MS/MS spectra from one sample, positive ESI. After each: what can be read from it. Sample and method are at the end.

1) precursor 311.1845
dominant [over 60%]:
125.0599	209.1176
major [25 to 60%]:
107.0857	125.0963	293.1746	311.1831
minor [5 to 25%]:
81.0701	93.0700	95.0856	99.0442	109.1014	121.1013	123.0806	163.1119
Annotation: Tentative composition C17H27O5+. A better scan would help confirm this. RT 2.3 min.
Peak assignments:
311.1831 C17H27O5+ precursor
293.1746 C17H25O4+
209.1176 C12H17O3+
163.1119 C11H15O+
125.0599 C7H9O2+
109.1014 C8H13+
107.0857 C8H11+
99.0442 C5H7O2+
95.0856 C7H11+
93.0700 C7H9+
81.0701 C6H9+

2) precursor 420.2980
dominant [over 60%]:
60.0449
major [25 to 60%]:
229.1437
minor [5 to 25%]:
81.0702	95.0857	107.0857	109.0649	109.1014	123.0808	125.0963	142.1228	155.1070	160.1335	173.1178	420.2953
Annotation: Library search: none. Formula candidates: C21H42NO7+, score 0.32. By mass alone: 173.1178 C9H17O3+, 160.1335 C8H18NO2+, 155.1070 C9H15O2+, 109.1014 C8H13+, 107.0857 C8H11+, 95.0857 C7H11+, 81.0702 C6H9+, 60.0449 C2H6NO+. RT 2.4 min.

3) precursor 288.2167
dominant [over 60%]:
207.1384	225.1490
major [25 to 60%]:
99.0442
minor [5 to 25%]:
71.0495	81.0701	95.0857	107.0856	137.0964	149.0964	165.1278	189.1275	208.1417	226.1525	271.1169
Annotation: C15H30NO4+; most likely C15H26O4 as [M+NH4]+. No structure assigned. RT 2.3 min.
Peak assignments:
225.1490 C13H21O3+
207.1384 C13H19O2+
189.1275 C13H17O+
149.0964 C10H13O+
137.0964 C9H13O+
107.0856 C8H11+
99.0442 C5H7O2+
95.0857 C7H11+
81.0701 C6H9+
71.0495 C4H7O+

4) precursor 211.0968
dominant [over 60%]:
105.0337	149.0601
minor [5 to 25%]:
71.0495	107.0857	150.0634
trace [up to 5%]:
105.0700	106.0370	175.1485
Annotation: Tentatively 2-(2-Hydroxyethoxy)ethyl benzoate, O=C(OCCOCCO)c1ccccc1 or a related isomer (C11H14O4, [M+H]+). Class: Benzene and substituted derivatives. RT 2.4 min.
Peak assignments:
149.0601 C9H9O2+
107.0857 C8H11+
105.0700 C8H9+
105.0337 C7H5O+
71.0495 C4H7O+
Structure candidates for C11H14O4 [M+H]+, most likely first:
2-(2-Hydroxyethoxy)ethyl benzoate, O=C(OCCOCCO)c1ccccc1: 43%
something else: 57%

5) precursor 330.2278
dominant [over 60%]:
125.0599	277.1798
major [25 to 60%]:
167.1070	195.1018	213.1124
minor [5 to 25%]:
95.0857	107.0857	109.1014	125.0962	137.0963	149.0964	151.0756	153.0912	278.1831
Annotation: C17H32NO5+; most likely C17H28O5 as [M+NH4]+. No structure assigned. RT 2.4 min.
Peak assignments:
277.1798 C17H25O3+
213.1124 C11H17O4+
167.1070 C10H15O2+
153.0912 C9H13O2+
151.0756 C9H11O2+
149.0964 C10H13O+
137.0963 C9H13O+
125.0599 C7H9O2+
109.1014 C8H13+
107.0857 C8H11+
95.0857 C7H11+

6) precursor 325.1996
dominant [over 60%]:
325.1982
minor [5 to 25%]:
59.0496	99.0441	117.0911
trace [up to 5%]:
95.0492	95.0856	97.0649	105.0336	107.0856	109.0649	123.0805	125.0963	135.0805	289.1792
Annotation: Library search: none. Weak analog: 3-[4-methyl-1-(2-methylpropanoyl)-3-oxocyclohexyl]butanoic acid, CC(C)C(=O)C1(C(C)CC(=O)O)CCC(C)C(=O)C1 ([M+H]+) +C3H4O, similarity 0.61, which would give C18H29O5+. Formula candidates: C18H29O5+, score 0.80. Under C18H29O5+: peaks explained: 289.1792 C18H25O3+, 135.0805 C9H11O+, 117.0911 C6H13O2+, 109.0649 C7H9O+, 107.0856 C8H11+, 105.0336 C7H5O+, 99.0441 C5H7O2+, 97.0649 C6H9O+, 95.0856 C7H11+, 95.0492 C6H7O+, 59.0496 C3H7O+. Neutral losses: 2 H2O to 289.1792. RT 2.4 min.

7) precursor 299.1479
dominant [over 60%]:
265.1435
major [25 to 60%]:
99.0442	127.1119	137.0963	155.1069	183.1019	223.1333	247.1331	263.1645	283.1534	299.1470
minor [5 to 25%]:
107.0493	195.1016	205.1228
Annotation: Tentative composition C15H23O6+. A better scan would help confirm this. RT 2.4 min.
Peak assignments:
299.1470 C15H23O6+ precursor
223.1333 C13H19O3+
205.1228 C13H17O2+
195.1016 C11H15O3+
183.1019 C10H15O3+
155.1069 C9H15O2+
137.0963 C9H13O+
127.1119 C8H15O+
107.0493 C7H7O+
99.0442 C5H7O2+

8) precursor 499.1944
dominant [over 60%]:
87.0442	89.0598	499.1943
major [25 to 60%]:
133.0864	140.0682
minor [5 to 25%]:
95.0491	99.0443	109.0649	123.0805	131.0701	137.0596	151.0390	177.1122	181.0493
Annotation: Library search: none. Formula candidates: C27H31O9+, score 0.25; C25H32NaO9+, score 0.16. By mass alone: 133.0864 C6H13O3+, 99.0443 C5H7O2+, 89.0598 C4H9O2+, 87.0442 C4H7O2+. Often a marker: 133.0864 (polyethylene glycol unit), 89.0598 (polyethylene glycol unit); isomers are possible. RT 2.3 min.

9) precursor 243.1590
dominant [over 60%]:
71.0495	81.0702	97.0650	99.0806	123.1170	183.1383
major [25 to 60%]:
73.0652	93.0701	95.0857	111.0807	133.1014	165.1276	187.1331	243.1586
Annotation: C13H23O4+; most likely C13H22O4 as [M+H]+. No structure assigned. RT 2.4 min.
Peak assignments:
243.1586 C13H23O4+ precursor
187.1331 C10H19O3+
183.1383 C11H19O2+
165.1276 C11H17O+
133.1014 C10H13+
123.1170 C9H15+
111.0807 C7H11O+
99.0806 C6H11O+
97.0650 C6H9O+
95.0857 C7H11+
93.0701 C7H9+
81.0702 C6H9+
73.0652 C4H9O+
71.0495 C4H7O+

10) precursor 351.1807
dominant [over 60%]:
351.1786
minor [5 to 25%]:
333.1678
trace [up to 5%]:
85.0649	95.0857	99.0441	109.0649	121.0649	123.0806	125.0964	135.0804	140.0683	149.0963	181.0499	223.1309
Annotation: C17H28NaO6+; most likely C17H28O6 as [M+Na]+. No structure assigned. RT 2.3 min.
Peak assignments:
351.1786 C17H28NaO6+ precursor
333.1678 C17H26NaO5+
223.1309 C11H20NaO3+
181.0499 C9H9O4+
149.0963 C10H13O+
135.0804 C9H11O+
121.0649 C8H9O+
109.0649 C7H9O+
99.0441 C5H7O2+
95.0857 C7H11+
85.0649 C5H9O+

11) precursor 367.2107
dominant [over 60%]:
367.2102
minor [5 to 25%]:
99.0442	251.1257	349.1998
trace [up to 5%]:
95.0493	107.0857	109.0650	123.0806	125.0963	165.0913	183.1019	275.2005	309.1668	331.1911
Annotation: Probably not a sample metabolite as such: magnesium adduct ion, MgC16H36O5Cl+. RT 2.5 min.

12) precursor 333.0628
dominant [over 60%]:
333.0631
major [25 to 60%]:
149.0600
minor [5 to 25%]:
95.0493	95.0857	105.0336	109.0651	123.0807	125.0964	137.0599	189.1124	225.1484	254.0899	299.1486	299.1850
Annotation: [M+Na]+ of C12H14N4O4S; best candidate, uncertain: Sulfadimethoxine, COc1cc(NS(=O)(=O)c2ccc(N)cc2)nc(OC)n1. Class: Benzene and substituted derivatives. Another ion of the same compound would help confirm this. RT 2.5 min.
Peak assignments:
333.0631 C12H14N4NaO4S+ precursor
254.0899 C12H13N3NaO2+
149.0600 C9H9O2+
137.0599 C8H9O2+
109.0651 C7H9O+
105.0336 C7H5O+
95.0857 C7H11+
95.0493 C6H7O+

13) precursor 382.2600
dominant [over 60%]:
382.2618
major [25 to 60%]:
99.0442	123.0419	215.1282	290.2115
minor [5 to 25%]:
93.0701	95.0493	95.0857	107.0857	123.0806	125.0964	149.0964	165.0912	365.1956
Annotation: Tentative composition C21H36NO5+. RT 2.5 min.
Peak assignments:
382.2618 C21H36NO5+ precursor
290.2115 C18H28NO2+
215.1282 C11H19O4+
165.0912 C10H13O2+
149.0964 C10H13O+
107.0857 C8H11+
99.0442 C5H7O2+
95.0857 C7H11+
95.0493 C6H7O+
93.0701 C7H9+

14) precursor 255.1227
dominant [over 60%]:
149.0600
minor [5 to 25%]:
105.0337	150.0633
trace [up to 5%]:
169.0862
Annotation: Likely 2-[2-(2-hydroxyethoxy)ethoxy]ethyl benzoate, O=C(OCCOCCOCCO)c1ccccc1 (C13H18O5, [M+H]+). Class: Benzene and substituted derivatives. RT 2.5 min.
Peak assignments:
169.0862 C9H13O3+
149.0600 C9H9O2+ (*CCOC(=O)c1ccccc1)
105.0337 C7H5O+ benzoyl
Structure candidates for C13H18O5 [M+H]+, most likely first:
2-[2-(2-hydroxyethoxy)ethoxy]ethyl benzoate, O=C(OCCOCCOCCO)c1ccccc1: 79%
something else: 21%

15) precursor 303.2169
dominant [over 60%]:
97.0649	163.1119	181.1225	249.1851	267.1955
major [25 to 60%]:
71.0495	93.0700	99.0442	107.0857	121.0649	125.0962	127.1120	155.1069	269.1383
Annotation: C16H31O5+; most likely C16H30O5 as [M+H]+. No structure assigned. RT 2.4 min.
Peak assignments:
267.1955 C16H27O3+
249.1851 C16H25O2+
163.1119 C11H15O+
155.1069 C9H15O2+
127.1120 C8H15O+
121.0649 C8H9O+
107.0857 C8H11+
99.0442 C5H7O2+
97.0649 C6H9O+
93.0700 C7H9+
71.0495 C4H7O+

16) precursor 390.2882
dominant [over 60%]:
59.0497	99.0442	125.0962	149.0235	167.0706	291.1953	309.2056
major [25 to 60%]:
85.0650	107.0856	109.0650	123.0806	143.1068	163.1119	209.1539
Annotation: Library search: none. No confident formula. By mass alone: 109.0650 C7H9O+, 107.0856 C8H11+, 85.0650 C5H9O+, 59.0497 C3H7O+. RT 2.4 min.

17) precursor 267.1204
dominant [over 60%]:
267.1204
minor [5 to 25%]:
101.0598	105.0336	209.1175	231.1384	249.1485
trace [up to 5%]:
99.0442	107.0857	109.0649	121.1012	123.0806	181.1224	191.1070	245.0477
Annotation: Tentative composition C12H20NaO5+. RT 2.4 min.
Peak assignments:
267.1204 C12H20NaO5+ precursor
209.1175 C12H17O3+
191.1070 C12H15O2+
181.1224 C11H17O2+
109.0649 C7H9O+
107.0857 C8H11+
105.0336 C7H5O+
101.0598 C5H9O2+
99.0442 C5H7O2+

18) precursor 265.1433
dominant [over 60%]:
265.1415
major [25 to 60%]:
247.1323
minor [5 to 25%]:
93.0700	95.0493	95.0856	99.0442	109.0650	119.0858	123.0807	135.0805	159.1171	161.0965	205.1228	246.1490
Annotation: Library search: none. No confident formula. Neutral losses: H2O to 247.1323, C2H4O2 to 205.1228, C6H10O4 to 119.0858. By mass alone: 159.1171 C12H15+, 119.0858 C9H11+, 109.0650 C7H9O+, 99.0442 C5H7O2+, 95.0856 C7H11+, 95.0493 C6H7O+, 93.0700 C7H9+. RT 2.4 min.

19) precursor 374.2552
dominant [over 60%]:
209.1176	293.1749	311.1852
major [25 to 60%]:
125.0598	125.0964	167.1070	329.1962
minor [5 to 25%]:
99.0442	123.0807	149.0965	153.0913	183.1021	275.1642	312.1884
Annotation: C19H36NO6+; most likely C19H32O6 as [M+NH4]+. No structure assigned. RT 2.3 min.
Peak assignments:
329.1962 C17H29O6+
311.1852 C17H27O5+
293.1749 C17H25O4+
275.1642 C17H23O3+
183.1021 C10H15O3+
167.1070 C10H15O2+
153.0913 C9H13O2+
149.0965 C10H13O+
125.0598 C7H9O2+
99.0442 C5H7O2+

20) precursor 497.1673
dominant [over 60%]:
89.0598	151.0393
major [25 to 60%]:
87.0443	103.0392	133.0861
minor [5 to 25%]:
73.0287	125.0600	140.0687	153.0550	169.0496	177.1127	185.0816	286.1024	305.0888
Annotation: C23H29O12+; most likely C23H28O12 as [M+H]+. No structure assigned. A better scan would help confirm this. RT 2.4 min.
Peak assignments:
305.0888 C12H17O9+
185.0816 C9H13O4+
177.1127 C8H17O4+
169.0496 C8H9O4+
153.0550 C8H9O3+
151.0393 C8H7O3+
133.0861 C6H13O3+
125.0600 C7H9O2+
103.0392 C4H7O3+
89.0598 C4H9O2+
87.0443 C4H7O2+
73.0287 C3H5O2+

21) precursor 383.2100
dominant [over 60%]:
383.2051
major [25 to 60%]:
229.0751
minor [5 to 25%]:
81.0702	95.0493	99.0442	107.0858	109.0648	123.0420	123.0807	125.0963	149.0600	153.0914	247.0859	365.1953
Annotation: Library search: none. No confident formula. By mass alone: 107.0858 C8H11+, 99.0442 C5H7O2+, 95.0493 C6H7O+, 81.0702 C6H9+. RT 2.4 min.

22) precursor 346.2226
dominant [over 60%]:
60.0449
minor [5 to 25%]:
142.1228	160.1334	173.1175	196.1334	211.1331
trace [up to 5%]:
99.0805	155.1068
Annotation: Tentative composition C17H32NO6+. A better scan would help confirm this. RT 2.5 min.
Peak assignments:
211.1331 C12H19O3+
196.1334 C11H18NO2+
173.1175 C9H17O3+
160.1334 C8H18NO2+
155.1068 C9H15O2+
99.0805 C6H11O+

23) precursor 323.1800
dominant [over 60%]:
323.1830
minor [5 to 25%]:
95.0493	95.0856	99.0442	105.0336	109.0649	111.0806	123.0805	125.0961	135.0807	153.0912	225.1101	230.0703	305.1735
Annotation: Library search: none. No confident formula. By mass alone: 135.0807 C9H11O+, 111.0806 C7H11O+, 99.0442 C5H7O2+, 95.0856 C7H11+. RT 2.4 min.

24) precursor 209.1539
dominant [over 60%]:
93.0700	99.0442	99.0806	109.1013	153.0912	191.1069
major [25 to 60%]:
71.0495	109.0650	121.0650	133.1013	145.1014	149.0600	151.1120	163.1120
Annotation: C13H21O2+; most likely C13H20O2 as [M+H]+. No structure assigned. RT 2.5 min.
Peak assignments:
163.1120 C11H15O+
153.0912 C9H13O2+
151.1120 C10H15O+
145.1014 C11H13+
133.1013 C10H13+
121.0650 C8H9O+
109.1013 C8H13+
109.0650 C7H9O+
99.0806 C6H11O+
99.0442 C5H7O2+
93.0700 C7H9+
71.0495 C4H7O+

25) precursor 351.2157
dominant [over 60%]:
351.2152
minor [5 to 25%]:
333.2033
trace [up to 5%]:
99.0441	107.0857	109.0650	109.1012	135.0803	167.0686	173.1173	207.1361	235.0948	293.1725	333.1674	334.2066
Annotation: The ion is C20H31O5+. A better scan would help confirm this. RT 2.4 min.

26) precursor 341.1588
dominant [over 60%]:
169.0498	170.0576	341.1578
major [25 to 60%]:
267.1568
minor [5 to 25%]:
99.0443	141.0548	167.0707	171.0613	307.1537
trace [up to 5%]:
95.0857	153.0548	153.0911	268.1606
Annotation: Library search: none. Formula candidates: C17H25O7+, score 0.46; C11H26N4O6P+, score 0.10. By mass alone: 99.0443 C5H7O2+. RT 2.3 min.

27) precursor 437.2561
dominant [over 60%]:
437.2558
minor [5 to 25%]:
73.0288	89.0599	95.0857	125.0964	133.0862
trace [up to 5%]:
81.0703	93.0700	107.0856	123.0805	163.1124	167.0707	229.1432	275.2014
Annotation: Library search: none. No confident formula. By mass alone: 163.1124 C11H15O+, 133.0862 C6H13O3+, 107.0856 C8H11+, 95.0857 C7H11+, 93.0700 C7H9+, 89.0599 C4H9O2+, 81.0703 C6H9+, 73.0288 C3H5O2+. Often a marker: 133.0862 (polyethylene glycol unit), 89.0599 (polyethylene glycol unit); isomers are possible. RT 2.4 min.

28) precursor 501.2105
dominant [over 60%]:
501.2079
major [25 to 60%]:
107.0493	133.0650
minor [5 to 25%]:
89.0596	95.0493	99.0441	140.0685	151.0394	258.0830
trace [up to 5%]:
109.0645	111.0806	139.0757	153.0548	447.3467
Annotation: Tentative composition C25H34NaO9+. A better scan would help confirm this. RT 2.3 min.
Peak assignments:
501.2079 C25H34NaO9+ precursor
153.0548 C8H9O3+
151.0394 C8H7O3+
139.0757 C8H11O2+
133.0650 C9H9O+
111.0806 C7H11O+
109.0645 C7H9O+
107.0493 C7H7O+
99.0441 C5H7O2+
95.0493 C6H7O+
89.0596 C4H9O2+

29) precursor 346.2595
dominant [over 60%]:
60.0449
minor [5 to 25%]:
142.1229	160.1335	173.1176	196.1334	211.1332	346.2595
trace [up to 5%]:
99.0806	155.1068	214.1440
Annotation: Tentative composition C18H36NO5+. A better scan would help confirm this. RT 2.5 min.
Peak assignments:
346.2595 C18H36NO5+ precursor
214.1440 C11H20NO3+
173.1176 C9H17O3+
160.1335 C8H18NO2+
155.1068 C9H15O2+
99.0806 C6H11O+

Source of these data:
Organism or sample type: Homo sapiens
Instrument: Q Exactive
This injection: method: C18 reverse phase, positive ESI, Q Exactive; extract: ethanol-water (9:1); time: day 5; material: arm skin swab
